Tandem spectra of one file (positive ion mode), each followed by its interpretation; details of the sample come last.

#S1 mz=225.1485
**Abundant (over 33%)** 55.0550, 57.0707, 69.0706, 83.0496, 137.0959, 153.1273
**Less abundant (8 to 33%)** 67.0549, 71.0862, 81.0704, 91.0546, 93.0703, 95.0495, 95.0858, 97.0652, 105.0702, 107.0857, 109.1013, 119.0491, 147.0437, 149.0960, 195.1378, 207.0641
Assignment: Likely formula C13H20O3 ([M+H]+, ion C13H21O3+). CE 27.5.
Assigned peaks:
- 55.0550 C4H7+ (C9H14O3 lost)
- 57.0707 C4H9+ (C9H12O3 lost)
- 67.0549 C5H7+ (C8H14O3 lost)
- 69.0706 C5H9+ (C8H12O3 lost)
- 71.0862 C5H11+ (C8H10O3 lost)
- 81.0704 C6H9+ (C7H12O3 lost)
- 83.0496 C5H7O+ (C8H14O2 lost)
- 91.0546 C7H7+ (C6H14O3 lost)
- 93.0703 C7H9+ (C6H12O3 lost)
- 95.0495 C6H7O+ (C7H14O2 lost)
- 95.0858 C7H11+ (C6H10O3 lost)
- 97.0652 C6H9O+ (C7H12O2 lost)
- 105.0702 C8H9+ (C5H12O3 lost)
- 107.0857 C8H11+ (C5H10O3 lost)
- 109.1013 C8H13+ (C5H8O3 lost)
- 119.0491 C8H7O+ (C5H14O2 lost)
- 137.0959 C9H13O+ (C4H8O2 lost)
- 149.0960 C10H13O+ (C3H8O2 lost)
- 153.1273 C10H17O+ (C3H4O2 lost)
- 195.1378 C12H19O2+ (CH2O lost)

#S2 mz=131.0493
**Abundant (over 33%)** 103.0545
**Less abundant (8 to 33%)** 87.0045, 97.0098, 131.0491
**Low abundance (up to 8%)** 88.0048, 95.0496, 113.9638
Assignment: Likely Cinnamic acid, O=C(O)C=Cc1ccccc1 (C9H8O2, [M+H-H2O]+). CE 27.5.
Assigned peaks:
- 103.0545 C8H7+ (CO lost)
- 131.0491 precursor
Chance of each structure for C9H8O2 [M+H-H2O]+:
- Cinnamic acid, O=C(O)C=Cc1ccccc1: 0.74
- other: 0.26

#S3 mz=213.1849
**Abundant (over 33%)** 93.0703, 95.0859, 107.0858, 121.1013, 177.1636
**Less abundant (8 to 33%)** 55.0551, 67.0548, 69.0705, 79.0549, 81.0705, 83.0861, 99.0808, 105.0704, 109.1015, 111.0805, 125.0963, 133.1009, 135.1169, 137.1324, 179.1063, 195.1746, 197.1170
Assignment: Likely formula C13H24O2 ([M+H]+, ion C13H25O2+). CE 27.5.
Assigned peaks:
- 55.0551 C4H7+ (C9H18O2 lost)
- 67.0548 C5H7+ (C8H18O2 lost)
- 69.0705 C5H9+ (C8H16O2 lost)
- 79.0549 C6H7+ (C7H18O2 lost)
- 81.0705 C6H9+ (C7H16O2 lost)
- 83.0861 C6H11+ (C7H14O2 lost)
- 93.0703 C7H9+ (C6H16O2 lost)
- 95.0859 C7H11+ (C6H14O2 lost)
- 99.0808 C6H11O+ (C7H14O lost)
- 105.0704 C8H9+ (C5H16O2 lost)
- 107.0858 C8H11+ (C5H14O2 lost)
- 109.1015 C8H13+ (C5H12O2 lost)
- 111.0805 C7H11O+ (C6H14O lost)
- 125.0963 C8H13O+ (C5H12O lost)
- 133.1009 C10H13+ (C3H12O2 lost)
- 135.1169 C10H15+ (C3H10O2 lost)
- 137.1324 C10H17+ (C3H8O2 lost)
- 177.1636 C13H21+ (2 H2O lost)
- 195.1746 C13H23O+ (H2O lost)

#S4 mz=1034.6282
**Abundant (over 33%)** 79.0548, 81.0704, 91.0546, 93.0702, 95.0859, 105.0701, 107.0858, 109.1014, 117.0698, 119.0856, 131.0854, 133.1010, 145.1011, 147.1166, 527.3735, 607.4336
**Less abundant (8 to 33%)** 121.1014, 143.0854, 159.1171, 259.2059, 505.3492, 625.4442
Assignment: Small ions: 159.1171 C12H15+, 147.1166 C11H15+, 145.1011 C11H13+, 143.0854 C11H11+, 133.1010 C10H13+, 131.0854 C10H11+, 121.1014 C9H13+, 119.0856 C9H11+, 117.0698 C9H9+, 109.1014 C8H13+, 107.0858 C8H11+, 105.0701 C8H9+, 95.0859 C7H11+, 93.0702 C7H9+, 91.0546 C7H7+, 81.0704 C6H9+, 79.0548 C6H7+. Commonly read as 91.0546 (benzyl or tropylium), though other structures fit. CE 27.5.

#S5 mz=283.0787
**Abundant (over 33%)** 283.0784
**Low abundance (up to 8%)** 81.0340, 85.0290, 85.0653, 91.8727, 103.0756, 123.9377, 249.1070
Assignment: Formula candidates: C17H15O2S+, score 0.73; C11H16NaO7+, score 0.22. Under C17H15O2S+: assigned ions: 85.0653 C5H9O+, 85.0290 C4H5O2+, 81.0340 C5H5O+. CE 27.5.

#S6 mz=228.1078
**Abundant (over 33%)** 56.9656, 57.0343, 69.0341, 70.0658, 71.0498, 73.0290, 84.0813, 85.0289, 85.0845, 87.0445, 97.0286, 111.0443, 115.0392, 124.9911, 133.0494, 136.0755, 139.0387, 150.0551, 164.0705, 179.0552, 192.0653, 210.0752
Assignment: The ion is C7H18NO7+. CE 27.5.
Assigned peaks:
- 57.0343 C3H5O+ (C4H13NO6 lost)
- 69.0341 C4H5O+ (C3H13NO6 lost)
- 71.0498 C4H7O+ (C3H11NO6 lost)
- 73.0290 C3H5O2+ (C4H13NO5 lost)
- 85.0289 C4H5O2+ (C3H13NO5 lost)
- 87.0445 C4H7O2+ (C3H11NO5 lost)
- 97.0286 C5H5O2+ (C2H13NO5 lost)
- 111.0443 C6H7O2+ (CH11NO5 lost)
- 115.0392 C5H7O3+ (C2H11NO4 lost)
- 133.0494 C5H9O4+ (C2H9NO3 lost)
- 139.0387 C7H7O3+ (H11NO4 lost)
- 179.0552 C6H11O6+ (CH7NO lost)

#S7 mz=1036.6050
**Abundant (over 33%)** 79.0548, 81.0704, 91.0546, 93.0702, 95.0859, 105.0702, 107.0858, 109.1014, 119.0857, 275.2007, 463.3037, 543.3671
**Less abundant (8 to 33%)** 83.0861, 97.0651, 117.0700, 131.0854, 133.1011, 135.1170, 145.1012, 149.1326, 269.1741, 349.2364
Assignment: Small ions: 149.1326 C11H17+, 145.1012 C11H13+, 135.1170 C10H15+, 133.1011 C10H13+, 131.0854 C10H11+, 119.0857 C9H11+, 117.0700 C9H9+, 109.1014 C8H13+, 107.0858 C8H11+, 105.0702 C8H9+, 97.0651 C6H9O+, 95.0859 C7H11+, 93.0702 C7H9+, 91.0546 C7H7+, 83.0861 C6H11+, 81.0704 C6H9+, 79.0548 C6H7+. Commonly read as 91.0546 (benzyl or tropylium), though other structures fit. CE 27.5.

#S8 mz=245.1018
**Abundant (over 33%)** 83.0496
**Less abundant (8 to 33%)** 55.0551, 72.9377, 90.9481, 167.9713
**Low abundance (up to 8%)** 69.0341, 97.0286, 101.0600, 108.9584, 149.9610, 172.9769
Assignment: Ion formula probably C11H17O6+. CE 27.5.
Assigned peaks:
- 55.0551 C4H7+ (C7H10O6 lost)
- 69.0341 C4H5O+ (C7H12O5 lost)
- 83.0496 C5H7O+ (C6H10O5 lost)
- 101.0600 C5H9O2+ (C6H8O4 lost)

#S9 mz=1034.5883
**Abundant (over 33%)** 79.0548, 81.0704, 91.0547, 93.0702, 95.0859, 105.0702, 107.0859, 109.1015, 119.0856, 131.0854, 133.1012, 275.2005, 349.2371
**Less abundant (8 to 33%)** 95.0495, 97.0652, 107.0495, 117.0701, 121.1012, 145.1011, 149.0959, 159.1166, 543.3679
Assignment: Small ions: 159.1166 C12H15+, 149.0959 C10H13O+, 145.1011 C11H13+, 133.1012 C10H13+, 131.0854 C10H11+, 121.1012 C9H13+, 119.0856 C9H11+, 117.0701 C9H9+, 109.1015 C8H13+, 107.0859 C8H11+, 107.0495 C7H7O+, 105.0702 C8H9+, 97.0652 C6H9O+, 95.0859 C7H11+, 95.0495 C6H7O+, 93.0702 C7H9+, 91.0547 C7H7+, 81.0704 C6H9+, 79.0548 C6H7+. Commonly read as 91.0547 (benzyl or tropylium), though other structures fit. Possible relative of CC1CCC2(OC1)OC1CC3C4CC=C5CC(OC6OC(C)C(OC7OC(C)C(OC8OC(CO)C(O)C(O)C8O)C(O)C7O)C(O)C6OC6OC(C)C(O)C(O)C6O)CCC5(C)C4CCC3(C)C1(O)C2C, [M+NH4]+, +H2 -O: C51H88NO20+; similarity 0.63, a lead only. CE 27.5.

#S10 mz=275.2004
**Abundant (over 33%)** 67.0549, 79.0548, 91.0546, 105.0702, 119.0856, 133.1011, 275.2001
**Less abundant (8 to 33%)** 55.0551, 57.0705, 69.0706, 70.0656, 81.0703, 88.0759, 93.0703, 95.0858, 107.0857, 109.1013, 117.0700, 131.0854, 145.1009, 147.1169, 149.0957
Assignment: Small ions: 149.0957 C10H13O+, 147.1169 C11H15+, 145.1009 C11H13+, 133.1011 C10H13+, 131.0854 C10H11+, 119.0856 C9H11+, 117.0700 C9H9+, 109.1013 C8H13+, 107.0857 C8H11+, 105.0702 C8H9+, 95.0858 C7H11+, 93.0703 C7H9+, 91.0546 C7H7+, 81.0703 C6H9+, 79.0548 C6H7+, 70.0656 C4H8N+. Commonly read as 91.0546 (benzyl or tropylium), though other structures fit. CE 27.5.

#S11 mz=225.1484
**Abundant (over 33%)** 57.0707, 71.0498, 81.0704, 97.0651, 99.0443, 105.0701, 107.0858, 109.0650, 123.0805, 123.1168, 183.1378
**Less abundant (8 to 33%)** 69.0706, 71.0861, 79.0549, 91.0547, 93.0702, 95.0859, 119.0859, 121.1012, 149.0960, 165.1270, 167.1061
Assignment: Likely formula C13H20O3 ([M+H]+, ion C13H21O3+). CE 27.5.
Assigned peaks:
- 57.0707 C4H9+ (C9H12O3 lost)
- 69.0706 C5H9+ (C8H12O3 lost)
- 71.0498 C4H7O+ (C9H14O2 lost)
- 71.0861 C5H11+ (C8H10O3 lost)
- 79.0549 C6H7+ (C7H14O3 lost)
- 81.0704 C6H9+ (C7H12O3 lost)
- 91.0547 C7H7+ (C6H14O3 lost)
- 93.0702 C7H9+ (C6H12O3 lost)
- 95.0859 C7H11+ (C6H10O3 lost)
- 97.0651 C6H9O+ (C7H12O2 lost)
- 99.0443 C5H7O2+ (C8H14O lost)
- 105.0701 C8H9+ (C5H12O3 lost)
- 107.0858 C8H11+ (C5H10O3 lost)
- 109.0650 C7H9O+ (C6H12O2 lost)
- 119.0859 C9H11+ (C4H10O3 lost)
- 121.1012 C9H13+ (C4H8O3 lost)
- 123.0805 C8H11O+ (C5H10O2 lost)
- 123.1168 C9H15+ (C4H6O3 lost)
- 149.0960 C10H13O+ (C3H8O2 lost)
- 165.1270 C11H17O+ (C2H4O2 lost)
- 167.1061 C10H15O2+ (C3H6O lost)
- 183.1378 C11H19O2+ (C2H2O lost)

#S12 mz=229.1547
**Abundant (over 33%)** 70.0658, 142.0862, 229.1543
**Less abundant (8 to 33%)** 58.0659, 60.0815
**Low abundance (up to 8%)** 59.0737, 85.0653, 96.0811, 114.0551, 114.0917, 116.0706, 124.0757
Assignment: Tentatively Tmap, CC(C(=O)N1CCCC1C(=O)[O-])[N+](C)(C)C (C11H21N2O3, [M]+). Class: Carboxylic acids and derivatives. CE 27.5.
Assigned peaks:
- 58.0659 C3H8N+ (C8H13NO3 lost)
- 60.0815 C3H10N+ (C8H11NO3 lost)
- 70.0658 C4H8N+ (C7H13NO3 lost)
- 85.0653 C5H9O+ (C6H12N2O2 lost)
- 114.0551 C5H8NO2+ (C6H13NO lost)
- 114.0917 C6H12NO+ (C5H9NO2 lost)
- 124.0757 C7H10NO+ (C4H11NO2 lost)
- 142.0862 C7H12NO2+ (C4H9NO lost)
- 229.1543 precursor
Chance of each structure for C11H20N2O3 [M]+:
- Tmap, CC(C(=O)N1CCCC1C(=O)[O-])[N+](C)(C)C: 0.70
- other: 0.30

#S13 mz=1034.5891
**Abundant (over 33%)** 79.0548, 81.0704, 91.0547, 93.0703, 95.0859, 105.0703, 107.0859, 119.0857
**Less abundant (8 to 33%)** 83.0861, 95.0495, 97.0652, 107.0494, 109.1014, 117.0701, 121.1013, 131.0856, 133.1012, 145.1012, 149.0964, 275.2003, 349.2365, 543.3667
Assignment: Small ions: 149.0964 C10H13O+, 145.1012 C11H13+, 133.1012 C10H13+, 131.0856 C10H11+, 121.1013 C9H13+, 119.0857 C9H11+, 117.0701 C9H9+, 109.1014 C8H13+, 107.0859 C8H11+, 107.0494 C7H7O+, 105.0703 C8H9+, 97.0652 C6H9O+, 95.0859 C7H11+, 95.0495 C6H7O+, 93.0703 C7H9+, 91.0547 C7H7+, 83.0861 C6H11+, 81.0704 C6H9+, 79.0548 C6H7+. Commonly read as 91.0547 (benzyl or tropylium), though other structures fit. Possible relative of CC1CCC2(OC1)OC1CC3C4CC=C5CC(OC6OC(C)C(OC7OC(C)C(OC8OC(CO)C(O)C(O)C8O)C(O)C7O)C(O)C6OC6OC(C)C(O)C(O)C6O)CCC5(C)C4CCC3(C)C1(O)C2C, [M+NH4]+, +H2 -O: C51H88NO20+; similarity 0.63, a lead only. CE 27.5.

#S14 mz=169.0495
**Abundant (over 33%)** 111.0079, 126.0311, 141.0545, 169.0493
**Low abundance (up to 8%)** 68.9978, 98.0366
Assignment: Tentatively 2,6-Dimethoxyquinone, COC1=CC(=O)C=C(OC)C1=O (C8H8O4, [M+H]+). Class: Organooxygen compounds. CE 27.5.
Assigned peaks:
- 111.0079 C5H3O3+ (C3H6O lost)
- 126.0311 C6H6O3+•
- 141.0545 C7H9O3+ (CO lost)
- 169.0493 precursor
Chance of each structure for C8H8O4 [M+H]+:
- 2,6-Dimethoxyquinone, COC1=CC(=O)C=C(OC)C1=O: 0.58
- 2,5-Dimethoxy-1,4-benzoquinone, COC1=CC(=O)C(OC)=CC1=O: 0.14
- 4,5-dimethoxycyclohexa-3,5-diene-1,2-dione, COC1=CC(=O)C(=O)C=C1OC: 0.05
- 3,5-dimethoxycyclohexa-3,5-diene-1,2-dione, COC1=CC(=O)C(=O)C(OC)=C1: 0.04
- other: 0.19

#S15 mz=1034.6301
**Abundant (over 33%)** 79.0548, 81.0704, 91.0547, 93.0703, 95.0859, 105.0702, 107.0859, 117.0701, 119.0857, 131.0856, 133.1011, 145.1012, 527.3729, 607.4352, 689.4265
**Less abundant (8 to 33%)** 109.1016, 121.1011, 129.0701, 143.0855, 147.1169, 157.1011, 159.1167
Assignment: Small ions: 159.1167 C12H15+, 157.1011 C12H13+, 147.1169 C11H15+, 145.1012 C11H13+, 143.0855 C11H11+, 133.1011 C10H13+, 131.0856 C10H11+, 129.0701 C10H9+, 121.1011 C9H13+, 119.0857 C9H11+, 117.0701 C9H9+, 109.1016 C8H13+, 107.0859 C8H11+, 105.0702 C8H9+, 95.0859 C7H11+, 93.0703 C7H9+, 91.0547 C7H7+, 81.0704 C6H9+, 79.0548 C6H7+. Commonly read as 91.0547 (benzyl or tropylium), though other structures fit. CE 27.5.

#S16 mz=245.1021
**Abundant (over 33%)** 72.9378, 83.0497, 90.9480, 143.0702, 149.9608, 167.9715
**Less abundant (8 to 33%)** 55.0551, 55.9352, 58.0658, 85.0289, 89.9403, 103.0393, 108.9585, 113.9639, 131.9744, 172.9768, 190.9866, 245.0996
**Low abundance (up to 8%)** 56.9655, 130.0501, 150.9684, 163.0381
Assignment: Ion formula probably C11H17O6+. Much of the strong signal is not assigned to this ion. CE 27.5.

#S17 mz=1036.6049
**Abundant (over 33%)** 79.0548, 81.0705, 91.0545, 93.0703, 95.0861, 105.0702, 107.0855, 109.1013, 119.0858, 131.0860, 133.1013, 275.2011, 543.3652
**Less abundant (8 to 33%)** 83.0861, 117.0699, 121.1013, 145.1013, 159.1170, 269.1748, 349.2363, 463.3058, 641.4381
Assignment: Small ions: 159.1170 C12H15+, 145.1013 C11H13+, 133.1013 C10H13+, 131.0860 C10H11+, 121.1013 C9H13+, 119.0858 C9H11+, 117.0699 C9H9+, 109.1013 C8H13+, 107.0855 C8H11+, 105.0702 C8H9+, 95.0861 C7H11+, 93.0703 C7H9+, 91.0545 C7H7+, 83.0861 C6H11+, 81.0705 C6H9+, 79.0548 C6H7+. Commonly read as 91.0545 (benzyl or tropylium), though other structures fit. CE 27.5.

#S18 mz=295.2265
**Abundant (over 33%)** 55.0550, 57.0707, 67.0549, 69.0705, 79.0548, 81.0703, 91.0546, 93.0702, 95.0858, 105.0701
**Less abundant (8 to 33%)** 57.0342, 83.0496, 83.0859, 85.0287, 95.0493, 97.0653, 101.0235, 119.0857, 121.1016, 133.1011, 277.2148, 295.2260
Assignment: Likely formula C18H30O3 ([M+H]+, ion C18H31O3+). CE 27.5.
Assigned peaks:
- 55.0550 C4H7+
- 57.0342 C3H5O+
- 57.0707 C4H9+
- 67.0549 C5H7+
- 69.0705 C5H9+
- 79.0548 C6H7+
- 81.0703 C6H9+
- 83.0496 C5H7O+
- 83.0859 C6H11+
- 85.0287 C4H5O2+
- 91.0546 C7H7+
- 93.0702 C7H9+
- 95.0493 C6H7O+
- 95.0858 C7H11+
- 97.0653 C6H9O+ (C12H22O2 lost)
- 101.0235 C4H5O3+ (C14H26 lost)
- 105.0701 C8H9+ (C10H22O3 lost)
- 119.0857 C9H11+ (C9H20O3 lost)
- 121.1016 C9H13+ (C9H18O3 lost)
- 133.1011 C10H13+ (C8H18O3 lost)
- 295.2260 precursor

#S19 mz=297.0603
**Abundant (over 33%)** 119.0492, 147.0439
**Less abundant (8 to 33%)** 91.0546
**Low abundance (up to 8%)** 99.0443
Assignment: Likely Coutaric acid, O=C(C=Cc1ccc(O)cc1)OC(C(=O)O)C(O)C(=O)O (C13H12O8, [M+H]+). Class: Cinnamic acids and derivatives. CE 27.5.
Assigned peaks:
- 91.0546 C7H7+ benzyl/tropylium
- 99.0443 C5H7O2+ (C8H6O6 lost)
- 119.0492 C8H7O+ (piece *C=Cc1ccc(O)cc1)
- 147.0439 C9H7O2+ coumaroyl acylium
Chance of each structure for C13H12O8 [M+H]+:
- Coutaric acid, O=C(C=Cc1ccc(O)cc1)OC(C(=O)O)C(O)C(=O)O: 0.77
- other: 0.23

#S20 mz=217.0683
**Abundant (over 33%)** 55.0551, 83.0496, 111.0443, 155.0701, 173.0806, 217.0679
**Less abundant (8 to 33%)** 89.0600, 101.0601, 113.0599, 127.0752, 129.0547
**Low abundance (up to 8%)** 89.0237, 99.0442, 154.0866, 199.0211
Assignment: Ion formula probably C7H14NaO6+. The call may need more than this one scan. CE 27.5.
Assigned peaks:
- 55.0551 C4H7+ (C3H7NaO6 lost)
- 83.0496 C5H7O+ (C2H7NaO5 lost)
- 89.0600 C4H9O2+ (C3H5NaO4 lost)
- 99.0442 C5H7O2+ (C2H7NaO4 lost)
- 101.0601 C5H9O2+ (C2H5NaO4 lost)
- 111.0443 C6H7O2+ (CH7NaO4 lost)
- 113.0599 C6H9O2+ (CH5NaO4 lost)
- 129.0547 C6H9O3+ (CH5NaO3 lost)
- 217.0679 precursor

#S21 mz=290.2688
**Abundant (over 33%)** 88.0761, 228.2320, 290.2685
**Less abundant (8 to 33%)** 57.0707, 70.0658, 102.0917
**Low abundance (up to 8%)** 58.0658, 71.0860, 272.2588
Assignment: [M+H]+ of C16H35NO3; a weak lead is 2-[decyl-[2-(2-hydroxyethoxy)ethyl]amino]ethanol, CCCCCCCCCCN(CCO)CCOCCO or something close to it. CE 27.5.
Assigned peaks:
- 57.0707 C4H9+
- 58.0658 C3H8N+
- 70.0658 C4H8N+
- 71.0860 C5H11+
- 88.0761 C4H10NO+
- 102.0917 C5H12NO+ (C11H24O2 lost)
- 228.2320 C14H30NO+ (C2H6O2 lost)
- 272.2588 C16H34NO2+ (H2O lost)
- 290.2685 precursor
Chance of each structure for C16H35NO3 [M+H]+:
- 2-[decyl-[2-(2-hydroxyethoxy)ethyl]amino]ethanol, CCCCCCCCCCN(CCO)CCOCCO: 0.69
- other: 0.31

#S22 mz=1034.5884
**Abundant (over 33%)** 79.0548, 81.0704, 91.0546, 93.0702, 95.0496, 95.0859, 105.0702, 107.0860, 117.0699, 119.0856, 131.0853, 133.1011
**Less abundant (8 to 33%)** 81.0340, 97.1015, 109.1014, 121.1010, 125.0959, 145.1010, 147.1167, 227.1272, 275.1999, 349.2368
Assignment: Small ions: 147.1167 C11H15+, 145.1010 C11H13+, 133.1011 C10H13+, 131.0853 C10H11+, 125.0959 C8H13O+, 121.1010 C9H13+, 119.0856 C9H11+, 117.0699 C9H9+, 109.1014 C8H13+, 107.0860 C8H11+, 105.0702 C8H9+, 97.1015 C7H13+, 95.0859 C7H11+, 95.0496 C6H7O+, 93.0702 C7H9+, 91.0546 C7H7+, 81.0704 C6H9+, 81.0340 C5H5O+, 79.0548 C6H7+. Commonly read as 91.0546 (benzyl or tropylium), though other structures fit. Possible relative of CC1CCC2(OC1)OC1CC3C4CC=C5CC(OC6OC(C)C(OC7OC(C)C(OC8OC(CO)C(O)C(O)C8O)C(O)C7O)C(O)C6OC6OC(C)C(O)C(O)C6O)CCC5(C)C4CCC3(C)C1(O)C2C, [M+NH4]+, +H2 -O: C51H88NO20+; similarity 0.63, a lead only. CE 27.5.

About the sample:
Source given for the study: Alsophila spinulosa
Mass spectrometer: Q Exactive
Study: Reference metabolome of Alsophila spinulosa, several tissues, redundant spectra removed
